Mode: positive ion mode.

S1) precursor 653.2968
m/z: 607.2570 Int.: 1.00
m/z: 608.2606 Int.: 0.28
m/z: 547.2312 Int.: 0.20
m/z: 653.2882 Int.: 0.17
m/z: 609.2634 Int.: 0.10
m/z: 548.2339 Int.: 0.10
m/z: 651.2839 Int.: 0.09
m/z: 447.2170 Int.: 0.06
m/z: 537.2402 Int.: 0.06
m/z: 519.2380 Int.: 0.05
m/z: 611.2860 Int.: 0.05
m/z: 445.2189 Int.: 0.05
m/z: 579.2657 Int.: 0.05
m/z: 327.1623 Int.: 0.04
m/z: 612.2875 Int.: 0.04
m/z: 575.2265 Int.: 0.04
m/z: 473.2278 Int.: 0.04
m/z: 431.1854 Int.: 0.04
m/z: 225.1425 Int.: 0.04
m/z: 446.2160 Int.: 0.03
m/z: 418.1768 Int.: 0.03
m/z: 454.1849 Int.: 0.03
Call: Likely formula C37H40N4O7 ([M+H]+, ion C37H41N4O7+). Retention time: 550 s.

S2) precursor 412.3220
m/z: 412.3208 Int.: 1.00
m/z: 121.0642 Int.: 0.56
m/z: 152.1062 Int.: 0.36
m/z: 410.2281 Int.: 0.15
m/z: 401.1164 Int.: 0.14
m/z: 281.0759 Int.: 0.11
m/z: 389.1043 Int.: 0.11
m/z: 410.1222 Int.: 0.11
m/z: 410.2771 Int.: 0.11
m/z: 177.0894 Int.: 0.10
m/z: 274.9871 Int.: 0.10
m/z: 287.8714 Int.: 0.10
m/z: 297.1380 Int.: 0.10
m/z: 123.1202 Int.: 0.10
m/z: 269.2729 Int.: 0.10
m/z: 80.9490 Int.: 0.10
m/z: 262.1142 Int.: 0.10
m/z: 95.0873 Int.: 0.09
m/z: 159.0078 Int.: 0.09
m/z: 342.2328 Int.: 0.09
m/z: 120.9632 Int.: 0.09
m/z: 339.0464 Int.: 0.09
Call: Composition C27H42NO2+; not identified further. This scan alone may not settle the call. Retention time: 550 s.

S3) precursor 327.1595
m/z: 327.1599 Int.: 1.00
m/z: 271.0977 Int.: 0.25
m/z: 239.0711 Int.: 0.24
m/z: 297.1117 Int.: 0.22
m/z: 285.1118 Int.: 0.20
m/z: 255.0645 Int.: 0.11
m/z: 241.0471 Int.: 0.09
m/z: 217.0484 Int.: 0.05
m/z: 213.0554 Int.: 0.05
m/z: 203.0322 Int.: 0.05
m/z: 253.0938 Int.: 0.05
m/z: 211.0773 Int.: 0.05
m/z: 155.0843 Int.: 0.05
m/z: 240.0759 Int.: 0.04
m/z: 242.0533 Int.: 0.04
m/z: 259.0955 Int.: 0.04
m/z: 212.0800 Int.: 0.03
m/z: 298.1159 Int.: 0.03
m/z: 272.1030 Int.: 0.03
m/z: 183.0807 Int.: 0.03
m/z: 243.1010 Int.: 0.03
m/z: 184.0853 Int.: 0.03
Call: Composition C20H23O4+; not identified further. This scan alone may not settle the call. Retention time: 556 s.

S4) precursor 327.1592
m/z: 327.1599 Int.: 1.00 C20H23O4+ precursor
m/z: 271.0983 Int.: 0.15
m/z: 239.0707 Int.: 0.14 C15H11O3+ (loss of C5H12O)
m/z: 285.1126 Int.: 0.09 C17H17O4+ (loss of C3H6)
m/z: 241.0486 Int.: 0.09 C14H9O4+ (loss of C6H14)
m/z: 297.1129 Int.: 0.08
m/z: 255.0652 Int.: 0.06 C15H11O4+ (loss of C5H12)
m/z: 183.0797 Int.: 0.06 C13H11O+ (loss of C7H12O3)
m/z: 211.0769 Int.: 0.05
m/z: 259.0952 Int.: 0.05 C15H15O4+ (loss of C5H8)
m/z: 253.0882 Int.: 0.05
m/z: 217.0492 Int.: 0.03 C12H9O4+ (loss of C8H14)
m/z: 213.0538 Int.: 0.03 C13H9O3+ (loss of C7H14O)
m/z: 243.0656 Int.: 0.03 C14H11O4+ (loss of C6H12)
m/z: 286.1152 Int.: 0.03
m/z: 272.0975 Int.: 0.03
m/z: 185.0611 Int.: 0.03
m/z: 228.0772 Int.: 0.02 C14H12O3+•
m/z: 203.0341 Int.: 0.02 C11H7O4+ (loss of C9H16)
m/z: 229.0517 Int.: 0.02
m/z: 227.0698 Int.: 0.02 C14H11O3+ (loss of C6H12O)
m/z: 256.0699 Int.: 0.02
Call: Likely formula C20H22O4 ([M+H]+, ion C20H23O4+). Retention time: 558 s.
Possible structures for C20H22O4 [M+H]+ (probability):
Dentatin, C=CC(C)(C)c1c2c(c(OC)c3ccc(=O)oc13)C=CC(C)(C)O2 0.29
C=CC(C)(C)c1c(OC)c2c(c3ccc(=O)oc13)OC(C)(C)C=C2 0.17
none of these 0.54

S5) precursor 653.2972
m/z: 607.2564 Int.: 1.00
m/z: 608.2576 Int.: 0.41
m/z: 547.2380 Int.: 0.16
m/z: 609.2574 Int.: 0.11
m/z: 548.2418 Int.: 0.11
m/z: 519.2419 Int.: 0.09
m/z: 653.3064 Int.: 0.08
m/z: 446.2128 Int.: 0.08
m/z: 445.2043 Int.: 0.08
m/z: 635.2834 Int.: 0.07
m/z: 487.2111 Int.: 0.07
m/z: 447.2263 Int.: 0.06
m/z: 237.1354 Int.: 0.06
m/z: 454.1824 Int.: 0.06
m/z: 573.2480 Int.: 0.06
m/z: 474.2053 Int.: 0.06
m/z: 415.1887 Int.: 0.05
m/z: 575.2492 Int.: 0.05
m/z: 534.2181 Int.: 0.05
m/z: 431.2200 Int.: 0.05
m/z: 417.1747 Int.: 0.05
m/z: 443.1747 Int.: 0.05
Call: Likely formula C37H40N4O7 ([M+H]+, ion C37H41N4O7+). Retention time: 558 s.

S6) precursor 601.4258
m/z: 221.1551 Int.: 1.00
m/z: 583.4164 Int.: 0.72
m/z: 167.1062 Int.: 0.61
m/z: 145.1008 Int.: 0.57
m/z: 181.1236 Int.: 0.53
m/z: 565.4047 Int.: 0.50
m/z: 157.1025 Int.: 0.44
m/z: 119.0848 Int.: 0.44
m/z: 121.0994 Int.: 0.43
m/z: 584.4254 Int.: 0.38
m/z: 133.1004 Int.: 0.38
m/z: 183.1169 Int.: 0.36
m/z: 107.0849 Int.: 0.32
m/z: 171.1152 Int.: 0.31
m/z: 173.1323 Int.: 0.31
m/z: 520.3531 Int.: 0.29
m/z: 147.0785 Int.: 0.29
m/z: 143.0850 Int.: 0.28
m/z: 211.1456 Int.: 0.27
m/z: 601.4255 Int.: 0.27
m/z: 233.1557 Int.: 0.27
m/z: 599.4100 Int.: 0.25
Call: Ion formula probably C40H57O4+. Retention time: 559 s.

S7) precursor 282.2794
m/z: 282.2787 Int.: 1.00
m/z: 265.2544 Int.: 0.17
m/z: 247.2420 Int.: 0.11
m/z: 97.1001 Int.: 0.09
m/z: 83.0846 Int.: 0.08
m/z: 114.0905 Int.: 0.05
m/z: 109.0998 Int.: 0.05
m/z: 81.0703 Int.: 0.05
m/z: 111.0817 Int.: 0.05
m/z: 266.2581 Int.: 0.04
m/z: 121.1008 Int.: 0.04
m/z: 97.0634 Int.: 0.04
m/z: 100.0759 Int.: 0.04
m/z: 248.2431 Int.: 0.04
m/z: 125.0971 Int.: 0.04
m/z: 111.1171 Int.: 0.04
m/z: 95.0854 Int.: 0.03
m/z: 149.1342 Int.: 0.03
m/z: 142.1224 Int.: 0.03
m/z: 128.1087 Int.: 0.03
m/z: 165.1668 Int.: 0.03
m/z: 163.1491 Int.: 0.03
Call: Composition C18H36NO+; not identified further. Retention time: 560 s.

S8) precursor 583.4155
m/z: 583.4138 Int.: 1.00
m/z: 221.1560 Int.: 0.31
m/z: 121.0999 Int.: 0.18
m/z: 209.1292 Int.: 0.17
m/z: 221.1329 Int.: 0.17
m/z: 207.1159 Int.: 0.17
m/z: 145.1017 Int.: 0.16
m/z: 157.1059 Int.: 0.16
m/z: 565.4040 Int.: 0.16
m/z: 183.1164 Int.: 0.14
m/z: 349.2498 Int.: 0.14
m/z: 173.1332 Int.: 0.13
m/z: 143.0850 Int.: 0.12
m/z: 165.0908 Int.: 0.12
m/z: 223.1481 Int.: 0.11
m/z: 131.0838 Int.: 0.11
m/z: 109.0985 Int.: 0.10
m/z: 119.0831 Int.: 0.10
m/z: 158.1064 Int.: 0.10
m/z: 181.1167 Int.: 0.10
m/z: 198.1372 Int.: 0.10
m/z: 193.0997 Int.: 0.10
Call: Ion formula probably C40H55O3+. Retention time: 560 s.

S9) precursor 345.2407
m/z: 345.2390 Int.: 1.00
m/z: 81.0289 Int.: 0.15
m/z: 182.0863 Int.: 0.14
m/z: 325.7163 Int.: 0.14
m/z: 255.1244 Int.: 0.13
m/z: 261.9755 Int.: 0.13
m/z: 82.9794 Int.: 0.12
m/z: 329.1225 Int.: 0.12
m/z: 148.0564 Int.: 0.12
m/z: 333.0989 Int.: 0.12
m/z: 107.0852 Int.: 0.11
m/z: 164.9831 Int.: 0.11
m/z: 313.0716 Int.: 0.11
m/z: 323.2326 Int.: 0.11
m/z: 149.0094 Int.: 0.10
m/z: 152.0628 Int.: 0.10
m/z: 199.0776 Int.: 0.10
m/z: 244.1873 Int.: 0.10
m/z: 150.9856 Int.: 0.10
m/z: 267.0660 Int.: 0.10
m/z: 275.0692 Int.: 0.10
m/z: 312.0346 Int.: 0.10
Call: Ion formula probably C20H34NaO3+. This scan alone may not settle the call. Much of the strong signal is not assigned to this ion. Retention time: 561 s.

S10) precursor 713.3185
m/z: 713.3176 Int.: 1.00 C34H50N4NaO9S+ precursor
m/z: 663.2803 Int.: 0.78
m/z: 544.2099 Int.: 0.44 C27H34N3O7S+ (loss of C7H16NNaO2)
m/z: 664.2836 Int.: 0.40
m/z: 695.3088 Int.: 0.21 C34H48N4NaO8S+ (loss of H2O)
m/z: 696.3083 Int.: 0.15
m/z: 588.2347 Int.: 0.14
m/z: 545.2146 Int.: 0.14
m/z: 487.1741 Int.: 0.13
m/z: 517.2237 Int.: 0.13
m/z: 607.2574 Int.: 0.13 C32H39N4O6S+ (loss of C2H11NaO3)
m/z: 579.2238 Int.: 0.12 C28H36N4NaO6S+ (loss of C6H14O3)
m/z: 617.2369 Int.: 0.11 C28H40N3NaO9S+•
m/z: 589.2480 Int.: 0.11 C32H37N4O5S+ (loss of C2H13NaO4)
m/z: 561.2131 Int.: 0.10
m/z: 515.2061 Int.: 0.10
m/z: 459.2138 Int.: 0.09
m/z: 665.2833 Int.: 0.09
m/z: 461.2288 Int.: 0.08
m/z: 533.2198 Int.: 0.08
m/z: 515.1719 Int.: 0.08 C27H31O8S+ (loss of C7H19N4NaO)
m/z: 459.1855 Int.: 0.08
Call: Ion formula probably C34H50N4NaO9S+. Retention time: 561 s.

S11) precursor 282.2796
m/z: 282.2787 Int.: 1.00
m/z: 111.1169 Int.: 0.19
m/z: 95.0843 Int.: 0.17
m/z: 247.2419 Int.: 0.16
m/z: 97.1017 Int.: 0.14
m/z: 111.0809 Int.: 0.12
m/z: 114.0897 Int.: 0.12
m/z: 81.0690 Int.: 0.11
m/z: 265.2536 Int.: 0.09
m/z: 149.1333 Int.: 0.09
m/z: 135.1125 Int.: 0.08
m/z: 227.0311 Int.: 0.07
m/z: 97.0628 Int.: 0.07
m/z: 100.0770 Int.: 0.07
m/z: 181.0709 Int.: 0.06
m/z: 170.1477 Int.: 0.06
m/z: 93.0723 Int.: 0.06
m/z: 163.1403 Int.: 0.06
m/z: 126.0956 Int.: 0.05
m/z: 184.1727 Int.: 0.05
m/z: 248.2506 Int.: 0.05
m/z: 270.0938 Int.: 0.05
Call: Composition C18H36NO+; not identified further. Retention time: 562 s.

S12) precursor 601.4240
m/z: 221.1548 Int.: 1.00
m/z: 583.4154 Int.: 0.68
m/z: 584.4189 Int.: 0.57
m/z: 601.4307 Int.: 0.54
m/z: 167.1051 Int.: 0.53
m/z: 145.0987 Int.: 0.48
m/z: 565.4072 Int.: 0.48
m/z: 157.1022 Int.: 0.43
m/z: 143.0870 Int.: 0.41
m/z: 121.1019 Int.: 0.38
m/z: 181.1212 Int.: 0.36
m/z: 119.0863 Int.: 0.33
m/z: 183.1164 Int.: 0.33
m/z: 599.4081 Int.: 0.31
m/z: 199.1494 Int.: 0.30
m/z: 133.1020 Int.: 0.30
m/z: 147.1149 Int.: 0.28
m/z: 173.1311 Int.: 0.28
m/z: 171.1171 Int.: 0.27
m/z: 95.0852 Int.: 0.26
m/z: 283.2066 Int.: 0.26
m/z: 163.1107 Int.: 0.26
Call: Fragments with one fitting formula: 95.0852 C7H11+. Retention time: 564 s.

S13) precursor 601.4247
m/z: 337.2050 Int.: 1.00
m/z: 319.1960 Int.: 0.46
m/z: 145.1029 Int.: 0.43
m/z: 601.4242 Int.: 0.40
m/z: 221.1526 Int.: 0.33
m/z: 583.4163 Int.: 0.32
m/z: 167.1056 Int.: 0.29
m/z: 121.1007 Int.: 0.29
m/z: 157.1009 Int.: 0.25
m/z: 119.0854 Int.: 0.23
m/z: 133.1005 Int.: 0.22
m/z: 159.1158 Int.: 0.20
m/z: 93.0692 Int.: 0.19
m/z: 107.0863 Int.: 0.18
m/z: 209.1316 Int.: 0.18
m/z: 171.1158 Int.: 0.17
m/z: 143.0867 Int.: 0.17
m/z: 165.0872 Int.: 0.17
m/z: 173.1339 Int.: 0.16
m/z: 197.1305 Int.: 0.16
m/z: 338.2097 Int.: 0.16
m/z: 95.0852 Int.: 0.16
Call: Composition C40H57O4+; not identified further. Retention time: 567 s.

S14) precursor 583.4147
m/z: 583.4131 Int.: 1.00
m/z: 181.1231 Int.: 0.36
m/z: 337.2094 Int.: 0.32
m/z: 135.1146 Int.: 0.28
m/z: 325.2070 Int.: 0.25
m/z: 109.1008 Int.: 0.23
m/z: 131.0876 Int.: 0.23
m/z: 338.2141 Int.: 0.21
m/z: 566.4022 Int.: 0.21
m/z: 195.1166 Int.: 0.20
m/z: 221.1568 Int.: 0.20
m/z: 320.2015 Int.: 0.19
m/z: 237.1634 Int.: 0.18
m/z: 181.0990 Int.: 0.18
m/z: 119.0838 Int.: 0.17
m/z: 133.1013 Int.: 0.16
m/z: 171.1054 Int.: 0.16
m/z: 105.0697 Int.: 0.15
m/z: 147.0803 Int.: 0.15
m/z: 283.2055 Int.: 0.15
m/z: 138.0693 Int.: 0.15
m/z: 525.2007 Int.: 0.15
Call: Ion formula probably C40H55O3+. This scan alone may not settle the call. Much of the strong signal is not assigned to this ion. Retention time: 567 s.

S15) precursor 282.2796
m/z: 282.2790 Int.: 1.00 C18H36NO+ precursor
m/z: 83.0858 Int.: 0.24 C6H11+ (loss of C12H25NO)
m/z: 111.1163 Int.: 0.23 C8H15+ (loss of C10H21NO)
m/z: 265.2518 Int.: 0.17 C18H33O+ (loss of NH3)
m/z: 109.1001 Int.: 0.17 C8H13+ (loss of C10H23NO)
m/z: 97.1008 Int.: 0.14 C7H13+ (loss of C11H23NO)
m/z: 123.1172 Int.: 0.14 C9H15+ (loss of C9H21NO)
m/z: 125.1316 Int.: 0.13 C9H17+ (loss of C9H19NO)
m/z: 263.2393 Int.: 0.13
m/z: 245.2230 Int.: 0.12
m/z: 121.1018 Int.: 0.12 C9H13+ (loss of C9H23NO)
m/z: 247.2413 Int.: 0.11 C18H31+ (loss of H2O + NH3)
m/z: 79.0538 Int.: 0.11 C6H7+
m/z: 114.0910 Int.: 0.09 C6H12NO+ (loss of C12H24)
m/z: 133.0980 Int.: 0.08
m/z: 85.1015 Int.: 0.07 C6H13+ (loss of C12H23NO)
m/z: 135.1154 Int.: 0.07
m/z: 122.1065 Int.: 0.06
m/z: 125.0986 Int.: 0.06
m/z: 100.0726 Int.: 0.06
m/z: 81.0682 Int.: 0.06
m/z: 163.1501 Int.: 0.06
Call: A weak lead: FA 18:1 amide, C18H35NO, [M+H]+. Retention time: 569 s.

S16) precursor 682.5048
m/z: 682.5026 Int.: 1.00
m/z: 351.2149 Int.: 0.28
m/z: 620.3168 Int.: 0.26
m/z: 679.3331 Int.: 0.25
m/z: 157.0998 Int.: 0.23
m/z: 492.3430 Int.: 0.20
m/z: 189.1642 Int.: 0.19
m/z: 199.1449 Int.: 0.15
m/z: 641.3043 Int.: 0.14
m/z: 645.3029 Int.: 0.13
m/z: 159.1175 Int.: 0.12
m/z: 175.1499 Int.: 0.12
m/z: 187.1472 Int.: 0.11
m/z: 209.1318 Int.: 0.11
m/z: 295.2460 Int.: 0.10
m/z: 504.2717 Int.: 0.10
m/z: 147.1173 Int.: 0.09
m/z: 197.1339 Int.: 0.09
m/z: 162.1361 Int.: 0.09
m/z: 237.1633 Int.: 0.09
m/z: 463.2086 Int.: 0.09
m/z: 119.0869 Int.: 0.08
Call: Ion formula probably C42H68NO6+. This scan alone may not settle the call. Retention time: 575 s.

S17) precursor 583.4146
m/z: 583.4116 Int.: 1.00 C40H55O3+ precursor
m/z: 325.2726 Int.: 0.28 C20H37O3+
m/z: 221.1538 Int.: 0.19 C14H21O2+
m/z: 165.0896 Int.: 0.13
m/z: 121.1016 Int.: 0.09 C9H13+
m/z: 209.1318 Int.: 0.08 C16H17+
m/z: 326.2804 Int.: 0.07
m/z: 183.1163 Int.: 0.07 C14H15+
m/z: 207.1176 Int.: 0.07
m/z: 168.0915 Int.: 0.07
m/z: 257.1877 Int.: 0.06
m/z: 403.3049 Int.: 0.06
m/z: 565.4163 Int.: 0.06
m/z: 327.1714 Int.: 0.06
m/z: 581.2781 Int.: 0.05
m/z: 171.1177 Int.: 0.05
m/z: 203.1519 Int.: 0.05
m/z: 249.1584 Int.: 0.05
m/z: 167.0833 Int.: 0.05
m/z: 151.0749 Int.: 0.04 C9H11O2+
m/z: 244.1248 Int.: 0.04 C19H16+•
m/z: 283.2043 Int.: 0.04 C20H27O+
Call: Ion formula probably C40H55O3+. Class: Prenol lipids. Retention time: 575 s.

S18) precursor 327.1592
m/z: 327.1595 Int.: 1.00 C20H23O4+ precursor
m/z: 325.2719 Int.: 0.26
m/z: 239.0704 Int.: 0.16 C15H11O3+ (loss of C5H12O)
m/z: 271.0963 Int.: 0.15 C16H15O4+ (loss of C4H8)
m/z: 285.1130 Int.: 0.12
m/z: 297.1122 Int.: 0.11 C18H17O4+ (loss of C2H6)
m/z: 241.0487 Int.: 0.07 C14H9O4+ (loss of C6H14)
m/z: 259.0972 Int.: 0.06
m/z: 255.0674 Int.: 0.05
m/z: 253.0852 Int.: 0.04 C16H13O3+ (loss of C4H10O)
m/z: 240.0771 Int.: 0.04 C15H12O3+•
m/z: 155.0851 Int.: 0.03 C12H11+ (loss of C8H12O4)
m/z: 211.0717 Int.: 0.03
m/z: 203.0370 Int.: 0.03
m/z: 272.1025 Int.: 0.03
m/z: 298.1126 Int.: 0.02
m/z: 229.0504 Int.: 0.02
m/z: 256.0748 Int.: 0.02
m/z: 243.0607 Int.: 0.02
m/z: 217.0489 Int.: 0.01 C12H9O4+ (loss of C8H14)
m/z: 241.0869 Int.: 0.01
m/z: 215.0691 Int.: 0.01 C13H11O3+ (loss of C7H12O)
Call: Likely formula C20H22O4 ([M+H]+, ion C20H23O4+). Retention time: 575 s.
Possible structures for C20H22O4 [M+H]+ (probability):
Dentatin, C=CC(C)(C)c1c2c(c(OC)c3ccc(=O)oc13)C=CC(C)(C)O2 0.29
C=CC(C)(C)c1c(OC)c2c(c3ccc(=O)oc13)OC(C)(C)C=C2 0.17
none of these 0.54

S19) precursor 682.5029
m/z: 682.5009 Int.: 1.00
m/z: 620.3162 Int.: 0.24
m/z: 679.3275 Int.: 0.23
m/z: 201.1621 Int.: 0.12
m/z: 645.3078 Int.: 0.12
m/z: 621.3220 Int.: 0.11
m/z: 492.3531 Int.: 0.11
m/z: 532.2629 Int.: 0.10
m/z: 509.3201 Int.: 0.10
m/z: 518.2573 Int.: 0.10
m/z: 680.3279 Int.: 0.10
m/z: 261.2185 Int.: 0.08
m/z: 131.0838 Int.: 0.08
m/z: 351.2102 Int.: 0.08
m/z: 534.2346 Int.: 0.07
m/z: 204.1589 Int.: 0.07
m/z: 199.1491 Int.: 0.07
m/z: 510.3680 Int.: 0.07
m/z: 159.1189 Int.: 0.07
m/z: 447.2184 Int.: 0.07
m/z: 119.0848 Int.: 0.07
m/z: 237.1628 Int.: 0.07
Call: Ion formula probably C42H68NO6+. This scan alone may not settle the call. Retention time: 576 s.

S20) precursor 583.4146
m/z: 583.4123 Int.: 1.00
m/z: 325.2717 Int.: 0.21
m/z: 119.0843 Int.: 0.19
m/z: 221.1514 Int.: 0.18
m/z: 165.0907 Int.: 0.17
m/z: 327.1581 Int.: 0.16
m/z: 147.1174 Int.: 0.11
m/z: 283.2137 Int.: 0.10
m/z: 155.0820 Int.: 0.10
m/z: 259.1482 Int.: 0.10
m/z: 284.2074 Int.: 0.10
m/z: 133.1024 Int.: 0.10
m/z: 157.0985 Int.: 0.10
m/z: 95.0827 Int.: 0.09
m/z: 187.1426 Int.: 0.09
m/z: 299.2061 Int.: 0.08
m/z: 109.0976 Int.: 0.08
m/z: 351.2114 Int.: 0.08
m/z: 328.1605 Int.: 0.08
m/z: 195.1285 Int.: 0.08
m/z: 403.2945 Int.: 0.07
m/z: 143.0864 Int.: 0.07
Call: Ion formula probably C40H55O3+. This scan alone may not settle the call. Retention time: 576 s.

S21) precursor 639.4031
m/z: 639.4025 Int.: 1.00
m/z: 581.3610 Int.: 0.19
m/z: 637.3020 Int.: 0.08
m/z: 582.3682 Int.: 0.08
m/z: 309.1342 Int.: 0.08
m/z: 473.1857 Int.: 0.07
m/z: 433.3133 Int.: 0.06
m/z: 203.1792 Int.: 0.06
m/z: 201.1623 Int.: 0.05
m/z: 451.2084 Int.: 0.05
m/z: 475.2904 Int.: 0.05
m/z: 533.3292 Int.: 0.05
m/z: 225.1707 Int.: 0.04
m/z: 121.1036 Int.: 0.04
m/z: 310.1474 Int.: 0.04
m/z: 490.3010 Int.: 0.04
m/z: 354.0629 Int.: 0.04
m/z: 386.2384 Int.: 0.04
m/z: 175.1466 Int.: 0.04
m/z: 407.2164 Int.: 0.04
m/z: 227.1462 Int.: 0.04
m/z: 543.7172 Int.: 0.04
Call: Ion formula probably C40H56NaO5+. This ion alone may not settle the call. Retention time: 579 s.

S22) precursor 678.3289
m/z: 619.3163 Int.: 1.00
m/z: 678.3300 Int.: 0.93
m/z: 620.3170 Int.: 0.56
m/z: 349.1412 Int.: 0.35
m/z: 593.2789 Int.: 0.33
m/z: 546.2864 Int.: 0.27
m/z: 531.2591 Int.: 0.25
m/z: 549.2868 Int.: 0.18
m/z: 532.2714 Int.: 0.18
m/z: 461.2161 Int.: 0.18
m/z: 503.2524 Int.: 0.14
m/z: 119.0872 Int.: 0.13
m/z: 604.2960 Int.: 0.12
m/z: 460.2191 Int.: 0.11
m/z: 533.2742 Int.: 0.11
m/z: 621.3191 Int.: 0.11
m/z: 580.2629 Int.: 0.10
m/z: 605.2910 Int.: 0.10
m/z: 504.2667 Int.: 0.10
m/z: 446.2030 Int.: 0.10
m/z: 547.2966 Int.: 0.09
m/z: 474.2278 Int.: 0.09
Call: Mass differences fit C5H7NO3 to 549.2868, C5H8O4 to 546.2864, C6H10O4 to 532.2714. Retention time: 579 s.

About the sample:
Organism: Citrus sinensis
Instrument: maXis 4G
Preparation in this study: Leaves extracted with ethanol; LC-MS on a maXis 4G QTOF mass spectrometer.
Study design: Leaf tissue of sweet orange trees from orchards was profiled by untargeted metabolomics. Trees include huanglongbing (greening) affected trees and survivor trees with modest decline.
Extract: ethanol
Method: maXis 4G LC-MS
Material: leaf
Dataset: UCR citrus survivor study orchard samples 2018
